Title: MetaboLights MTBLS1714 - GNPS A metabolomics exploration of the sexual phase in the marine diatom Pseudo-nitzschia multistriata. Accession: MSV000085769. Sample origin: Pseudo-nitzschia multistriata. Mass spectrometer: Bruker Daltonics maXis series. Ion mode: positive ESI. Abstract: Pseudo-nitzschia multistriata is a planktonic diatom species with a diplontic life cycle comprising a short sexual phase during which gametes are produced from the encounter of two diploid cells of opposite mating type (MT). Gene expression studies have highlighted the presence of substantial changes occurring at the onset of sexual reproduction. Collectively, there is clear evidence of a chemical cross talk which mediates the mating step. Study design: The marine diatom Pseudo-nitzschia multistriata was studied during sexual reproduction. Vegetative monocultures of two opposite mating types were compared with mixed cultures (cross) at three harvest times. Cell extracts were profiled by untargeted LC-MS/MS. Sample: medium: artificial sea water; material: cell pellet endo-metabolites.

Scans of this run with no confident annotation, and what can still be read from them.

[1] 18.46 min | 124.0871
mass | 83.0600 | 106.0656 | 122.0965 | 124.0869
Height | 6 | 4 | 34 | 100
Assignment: Ion formula probably C6H10N3+.

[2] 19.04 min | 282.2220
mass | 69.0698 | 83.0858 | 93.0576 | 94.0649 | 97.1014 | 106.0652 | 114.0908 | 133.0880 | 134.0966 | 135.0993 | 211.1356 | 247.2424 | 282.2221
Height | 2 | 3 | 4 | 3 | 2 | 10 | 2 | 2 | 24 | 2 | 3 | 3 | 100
ann | C5H9+ | C6H11+ | C6H7N+• | C6H8N+ | C7H13+ | C7H8N+ | - | - | C9H12N+ | - | C15H17N+• | - | C20H28N+ precursor
Assignment: [M+H]+ of C20H27N; best candidate, uncertain: N-phenyl-4-(2,4,4-trimethylpentan-2-yl)aniline, CC(C)(C)CC(C)(C)c1ccc(Nc2ccccc2)cc1. Class: Benzene and substituted derivatives. (p = 0.53).
Ranked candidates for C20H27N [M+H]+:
  N-phenyl-4-(2,4,4-trimethylpentan-2-yl)aniline, CC(C)(C)CC(C)(C)c1ccc(Nc2ccccc2)cc1 (0.53)
  DBDPA, CC(C)(C)c1ccc(Nc2ccc(C(C)(C)C)cc2)cc1 (0.10)
  4-(2-methylheptan-2-yl)-N-phenylaniline, CCCCCC(C)(C)c1ccc(Nc2ccccc2)cc1 (0.06)
  not listed (0.31)

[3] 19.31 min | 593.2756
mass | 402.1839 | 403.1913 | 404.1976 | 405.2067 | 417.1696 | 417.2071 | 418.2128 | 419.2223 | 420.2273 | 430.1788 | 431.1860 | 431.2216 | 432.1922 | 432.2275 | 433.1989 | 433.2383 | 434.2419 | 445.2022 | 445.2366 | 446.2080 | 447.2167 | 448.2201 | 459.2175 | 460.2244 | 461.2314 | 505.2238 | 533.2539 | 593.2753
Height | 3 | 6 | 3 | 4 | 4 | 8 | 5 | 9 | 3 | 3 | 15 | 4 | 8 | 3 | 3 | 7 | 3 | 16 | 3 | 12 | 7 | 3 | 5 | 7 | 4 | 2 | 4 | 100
ann | - | - | C24H26N3O3+ | - | - | - | C25H28N3O3+ | - | - | - | - | - | C25H26N3O4+ | C26H30N3O3+ | C25H27N3O4+• | - | - | - | C29H33O4+ | C26H28N3O4+ | - | - | - | C27H30N3O4+ | C29H33O5+ | C31H29N4O3+ loss of C4H8O2 | C33H33N4O3+ loss of C2H4O2 | C35H37N4O5+ precursor
Assignment: Likely formula C35H36N4O5 ([M+H]+, ion C35H37N4O5+). Class: Tetrapyrroles and derivatives. (p = 0.82)

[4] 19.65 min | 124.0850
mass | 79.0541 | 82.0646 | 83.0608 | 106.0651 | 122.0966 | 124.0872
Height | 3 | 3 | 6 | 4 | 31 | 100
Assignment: Fragments with one fitting formula: 82.0646 C5H8N+, 79.0541 C6H7+.

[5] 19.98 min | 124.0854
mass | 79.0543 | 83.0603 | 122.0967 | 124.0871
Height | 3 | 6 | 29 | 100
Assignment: Likely formula C6H9N3 ([M+H]+, ion C6H10N3+).

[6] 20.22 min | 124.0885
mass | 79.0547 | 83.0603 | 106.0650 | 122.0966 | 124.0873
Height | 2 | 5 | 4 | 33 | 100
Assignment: Likely formula C6H9N3 ([M+H]+, ion C6H10N3+).

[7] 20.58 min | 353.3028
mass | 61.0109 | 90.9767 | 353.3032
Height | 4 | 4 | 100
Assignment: Ion formula C20H42NaO3+; adduct and structure open. Another ion of the same compound would help confirm this.

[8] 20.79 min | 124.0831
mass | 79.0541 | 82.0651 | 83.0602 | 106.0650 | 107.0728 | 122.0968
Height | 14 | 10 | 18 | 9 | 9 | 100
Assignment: No annotation.
